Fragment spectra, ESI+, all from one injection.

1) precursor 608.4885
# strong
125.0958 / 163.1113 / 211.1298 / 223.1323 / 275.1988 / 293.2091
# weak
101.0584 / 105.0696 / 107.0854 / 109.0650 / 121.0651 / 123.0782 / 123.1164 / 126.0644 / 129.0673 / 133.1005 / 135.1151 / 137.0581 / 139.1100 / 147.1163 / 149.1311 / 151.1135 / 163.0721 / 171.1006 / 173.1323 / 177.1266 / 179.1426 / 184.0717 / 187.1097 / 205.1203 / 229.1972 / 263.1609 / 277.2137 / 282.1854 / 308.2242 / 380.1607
Fragments with one fitting formula: 171.1006 C9H15O3+, 163.1113 C11H15O+, 149.1311 C11H17+, 147.1163 C11H15+, 125.0958 C8H13O+, 123.1164 C9H15+, 107.0854 C8H11+, 105.0696 C8H9+. Formula: undetermined. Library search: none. RT 975 s.

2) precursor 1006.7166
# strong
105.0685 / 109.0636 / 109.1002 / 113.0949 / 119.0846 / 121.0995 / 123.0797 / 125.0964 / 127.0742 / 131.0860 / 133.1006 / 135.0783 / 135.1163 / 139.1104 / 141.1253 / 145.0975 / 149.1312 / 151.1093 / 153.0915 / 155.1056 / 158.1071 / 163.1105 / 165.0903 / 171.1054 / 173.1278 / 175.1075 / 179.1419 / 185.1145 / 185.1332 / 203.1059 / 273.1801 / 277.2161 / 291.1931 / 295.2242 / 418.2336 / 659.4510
Fragments with one fitting formula: 173.1278 C8H17N2O2+, 165.0903 C10H13O2+, 163.1105 C11H15O+, 155.1056 C9H15O2+, 149.1312 C11H17+, 135.1163 C10H15+, 123.0797 C8H11O+, 119.0846 C9H11+, 109.1002 C8H13+. Formula: undetermined. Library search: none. RT 981 s.

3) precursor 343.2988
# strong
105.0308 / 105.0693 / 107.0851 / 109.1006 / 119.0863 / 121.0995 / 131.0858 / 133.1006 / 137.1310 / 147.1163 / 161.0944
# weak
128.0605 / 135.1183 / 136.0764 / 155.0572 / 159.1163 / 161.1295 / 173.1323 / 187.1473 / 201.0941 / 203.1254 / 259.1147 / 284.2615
Ion formula probably C24H39O+. RT 974 s.
Fragment ions: 105.0693: C8H9+; 107.0851: C8H11+; 109.1006: C8H13+; 128.0605: C10H8+•; 131.0858: C10H11+; 137.1310: C10H17+; 147.1163: C11H15+; 159.1163: C12H15+; 161.0944: C11H13O+; 173.1323: C13H17+; 187.1473: C14H19+

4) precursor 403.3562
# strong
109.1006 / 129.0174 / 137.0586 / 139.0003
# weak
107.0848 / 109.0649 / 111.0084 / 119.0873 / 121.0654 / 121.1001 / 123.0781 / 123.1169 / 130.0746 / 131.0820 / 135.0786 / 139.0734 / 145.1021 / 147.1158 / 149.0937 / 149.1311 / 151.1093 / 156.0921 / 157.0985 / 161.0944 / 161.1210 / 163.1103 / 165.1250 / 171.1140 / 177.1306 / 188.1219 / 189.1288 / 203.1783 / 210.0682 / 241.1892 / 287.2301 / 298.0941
C27H47O2+; most likely C27H46O2 as [M+H]+. No structure assigned. RT 981 s.
Structure candidates for C27H46O2 [M+H]+, most likely first: 25-Hydroxycholesterol, CC(CCCC(C)(C)O)C1CCC2C3CC=C4CC(O)CCC4(C)C3CCC12C 24%; delta-Tocopherol, Cc1cc(O)cc2c1OC(C)(CCCC(C)CCCC(C)CCCC(C)C)CC2 19%; 2-methyl-6-phytylhydroquinone, CC(=CCc1cc(O)cc(C)c1O)CCCC(C)CCCC(C)CCCC(C)C 7%; 2-hexadecyl-2,8-dimethyl-3,4-dihydrochromen-6-ol, CCCCCCCCCCCCCCCCC1(C)CCc2cc(O)cc(C)c2O1 3%; not listed 47%
Fragment ions: 107.0848: C8H11+; 109.0649: C7H9O+; 109.1006: C8H13+; 123.1169: C9H15+; 137.0586: C8H9O2+; 147.1158: C11H15+; 161.0944: C11H13O+; 163.1103: C11H15O+

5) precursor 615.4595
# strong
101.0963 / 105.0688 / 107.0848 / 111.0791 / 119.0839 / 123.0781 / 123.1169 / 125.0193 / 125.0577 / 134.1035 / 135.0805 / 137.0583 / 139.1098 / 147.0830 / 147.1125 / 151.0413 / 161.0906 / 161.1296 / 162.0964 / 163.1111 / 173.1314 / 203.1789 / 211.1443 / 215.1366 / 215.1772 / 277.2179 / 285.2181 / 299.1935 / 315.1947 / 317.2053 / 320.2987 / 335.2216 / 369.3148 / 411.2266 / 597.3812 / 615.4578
Fragments with one fitting formula: 173.1314 C13H17+, 163.1111 C11H15O+, 147.1125 C6H15N2O2+, 107.0848 C8H11+, 105.0688 C8H9+. Formula: undetermined. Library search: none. RT 963 s.

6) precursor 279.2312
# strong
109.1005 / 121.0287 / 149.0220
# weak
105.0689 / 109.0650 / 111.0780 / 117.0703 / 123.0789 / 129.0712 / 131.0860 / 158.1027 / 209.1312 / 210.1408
C18H31O2+; most likely C18H30O2 as [M+H]+. No structure assigned. RT 970 s.

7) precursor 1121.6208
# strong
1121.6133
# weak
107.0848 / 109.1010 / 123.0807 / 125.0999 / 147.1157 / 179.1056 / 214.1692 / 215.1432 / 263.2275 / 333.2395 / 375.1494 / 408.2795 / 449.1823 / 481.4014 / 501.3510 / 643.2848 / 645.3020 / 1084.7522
Fragments with one fitting formula: 147.1157 C11H15+, 109.1010 C8H13+, 107.0848 C8H11+. Formula: undetermined. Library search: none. RT 971 s.

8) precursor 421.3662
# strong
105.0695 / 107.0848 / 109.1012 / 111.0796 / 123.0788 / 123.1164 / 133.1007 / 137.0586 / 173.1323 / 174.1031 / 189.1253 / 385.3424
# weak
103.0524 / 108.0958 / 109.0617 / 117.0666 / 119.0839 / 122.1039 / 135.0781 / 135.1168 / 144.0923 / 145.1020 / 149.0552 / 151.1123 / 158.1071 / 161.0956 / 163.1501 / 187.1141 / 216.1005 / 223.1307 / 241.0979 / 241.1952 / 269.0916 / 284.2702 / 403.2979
Ion formula probably C27H49O3+. Likely class: Steroids and steroid derivatives. RT 973 s.
Structure candidates for C27H48O3 [M+H]+, most likely first: Cholestane-3,5,6-triol, CC(C)CCCC(C)C1CCC2C3CC(O)C4(O)CC(O)CCC4(C)C3CCC12C 46%; not listed 54%
Fragment ions: 105.0695: C8H9+; 107.0848: C8H11+; 109.1012: C8H13+; 111.0796: C7H11O+; 123.1164: C9H15+; 137.0586: C8H9O2+; 144.0923: C11H12+•; 161.0956: C11H13O+; 173.1323: C13H17+; 174.1031: C12H14O+•

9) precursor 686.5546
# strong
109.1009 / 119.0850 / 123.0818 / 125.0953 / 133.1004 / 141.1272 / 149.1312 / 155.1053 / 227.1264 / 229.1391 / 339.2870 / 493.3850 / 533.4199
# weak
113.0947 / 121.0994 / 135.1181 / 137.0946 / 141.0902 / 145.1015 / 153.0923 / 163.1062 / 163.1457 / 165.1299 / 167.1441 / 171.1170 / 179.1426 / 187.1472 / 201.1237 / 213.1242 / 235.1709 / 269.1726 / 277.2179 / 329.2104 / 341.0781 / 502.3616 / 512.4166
Ion formula probably C39H76NO8+. RT 969 s.
Fragment ions: 109.1009: C8H13+; 113.0947: C7H13O+; 119.0850: C9H11+; 125.0953: C8H13O+; 137.0946: C9H13O+; 141.0902: C8H13O2+; 141.1272: C9H17O+; 149.1312: C11H17+; 155.1053: C9H15O2+; 179.1426: C12H19O+; 187.1472: C14H19+; 227.1264: C12H19O4+; 269.1726: C15H25O4+; 329.2104: C21H29O3+; 339.2870: C21H39O3+

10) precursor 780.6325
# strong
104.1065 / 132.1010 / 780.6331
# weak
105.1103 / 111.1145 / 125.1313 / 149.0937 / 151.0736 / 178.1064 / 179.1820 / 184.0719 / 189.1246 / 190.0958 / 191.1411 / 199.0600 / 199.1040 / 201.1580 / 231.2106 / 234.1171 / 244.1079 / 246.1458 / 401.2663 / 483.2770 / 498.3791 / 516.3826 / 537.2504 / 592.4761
C46H86NO8+; most likely C46H86NO8 as [M]+. No structure assigned. Likely class: Glycerolipids. RT 966 s.
Fragment ions: 104.1065: C5H14NO+; 132.1010: C6H14NO2+; 780.6331: C46H86NO8+ precursor

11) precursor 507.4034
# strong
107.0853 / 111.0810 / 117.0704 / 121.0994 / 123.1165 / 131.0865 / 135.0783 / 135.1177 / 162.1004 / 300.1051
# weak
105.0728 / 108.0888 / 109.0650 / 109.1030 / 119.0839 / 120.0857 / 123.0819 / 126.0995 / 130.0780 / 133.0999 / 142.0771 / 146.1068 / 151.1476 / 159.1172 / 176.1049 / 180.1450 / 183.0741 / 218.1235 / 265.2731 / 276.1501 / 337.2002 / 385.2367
Ion formula probably C31H55O5+. RT 964 s.

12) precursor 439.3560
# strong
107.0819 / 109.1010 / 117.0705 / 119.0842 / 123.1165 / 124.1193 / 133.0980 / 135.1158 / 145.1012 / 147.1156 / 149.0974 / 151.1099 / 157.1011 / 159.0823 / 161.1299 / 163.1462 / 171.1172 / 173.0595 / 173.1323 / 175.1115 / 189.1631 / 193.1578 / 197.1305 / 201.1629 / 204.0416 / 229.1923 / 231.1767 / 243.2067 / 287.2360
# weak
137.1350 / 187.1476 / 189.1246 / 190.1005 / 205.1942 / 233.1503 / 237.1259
The ion is C30H47O2+. RT 976 s.
Fragment ions: 109.1010: C8H13+; 119.0842: C9H11+; 123.1165: C9H15+; 135.1158: C10H15+; 145.1012: C11H13+; 147.1156: C11H15+; 157.1011: C12H13+; 173.0595: C11H9O2+; 173.1323: C13H17+; 175.1115: C12H15O+; 187.1476: C14H19+; 189.1631: C14H21+; 193.1578: C13H21O+; 197.1305: C15H17+; 201.1629: C15H21+; 205.1942: C15H25+; 237.1259: C17H17O+; 287.2360: C20H31O+

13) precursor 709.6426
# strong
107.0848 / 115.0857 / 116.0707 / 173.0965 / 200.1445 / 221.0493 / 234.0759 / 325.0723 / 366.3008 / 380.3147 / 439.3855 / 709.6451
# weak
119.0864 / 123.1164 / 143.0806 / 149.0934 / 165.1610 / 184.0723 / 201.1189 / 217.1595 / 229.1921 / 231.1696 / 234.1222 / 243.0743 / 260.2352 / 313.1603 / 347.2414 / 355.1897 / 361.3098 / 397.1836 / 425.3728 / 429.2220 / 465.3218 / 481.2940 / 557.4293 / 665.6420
Fragments with one fitting formula: 143.0806 C6H11N2O2+, 123.1164 C9H15+, 115.0857 C5H11N2O+, 107.0848 C8H11+. Formula: undetermined. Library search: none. RT 969 s.

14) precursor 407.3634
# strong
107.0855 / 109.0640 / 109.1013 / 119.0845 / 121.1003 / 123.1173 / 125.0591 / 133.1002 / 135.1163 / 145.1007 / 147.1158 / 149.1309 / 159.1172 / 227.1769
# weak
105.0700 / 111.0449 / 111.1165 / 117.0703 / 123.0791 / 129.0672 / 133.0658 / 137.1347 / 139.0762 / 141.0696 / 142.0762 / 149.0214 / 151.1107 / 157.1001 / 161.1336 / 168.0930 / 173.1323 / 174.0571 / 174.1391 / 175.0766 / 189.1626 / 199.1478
Fragments with one fitting formula: 157.1001 C12H13+, 151.1107 C10H15O+, 147.1158 C11H15+, 145.1007 C11H13+, 141.0696 C11H9+, 135.1163 C10H15+, 125.0591 C7H9O2+, 119.0845 C9H11+, 111.1165 C8H15+, 109.0640 C7H9O+, 107.0855 C8H11+. Formula: undetermined. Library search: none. RT 980 s.

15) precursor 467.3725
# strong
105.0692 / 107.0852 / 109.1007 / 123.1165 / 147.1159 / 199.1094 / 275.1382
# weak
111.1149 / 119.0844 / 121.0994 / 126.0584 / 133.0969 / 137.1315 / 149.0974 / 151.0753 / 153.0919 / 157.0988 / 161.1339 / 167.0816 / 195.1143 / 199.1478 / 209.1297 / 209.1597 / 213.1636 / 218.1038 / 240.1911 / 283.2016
Ion formula probably C28H51O5+. RT 967 s.
Fragment ions: 105.0692: C8H9+; 107.0852: C8H11+; 109.1007: C8H13+; 119.0844: C9H11+; 123.1165: C9H15+; 147.1159: C11H15+; 151.0753: C9H11O2+; 199.1478: C15H19+; 213.1636: C16H21+

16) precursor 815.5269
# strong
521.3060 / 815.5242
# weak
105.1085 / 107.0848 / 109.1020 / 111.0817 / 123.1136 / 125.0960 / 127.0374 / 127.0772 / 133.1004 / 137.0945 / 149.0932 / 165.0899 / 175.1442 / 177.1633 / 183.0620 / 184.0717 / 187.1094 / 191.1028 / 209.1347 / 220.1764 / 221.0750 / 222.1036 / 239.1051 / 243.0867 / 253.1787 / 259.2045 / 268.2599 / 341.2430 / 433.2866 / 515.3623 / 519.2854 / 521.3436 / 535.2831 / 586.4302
Fragments with one fitting formula: 125.0960 C8H13O+, 107.0848 C8H11+. Formula: undetermined. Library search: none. RT 967 s.

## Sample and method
Organism: Oldenlandia diffusa
Instrument: 6545 Q-TOF LC/MS
Preparation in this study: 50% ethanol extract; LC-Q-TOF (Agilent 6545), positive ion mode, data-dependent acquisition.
Material: herbal medicine (traditional Chinese medicine) extract
Extract: 50% ethanol
Title: TCM BHSSC 50% EtOH extract Positive ion data
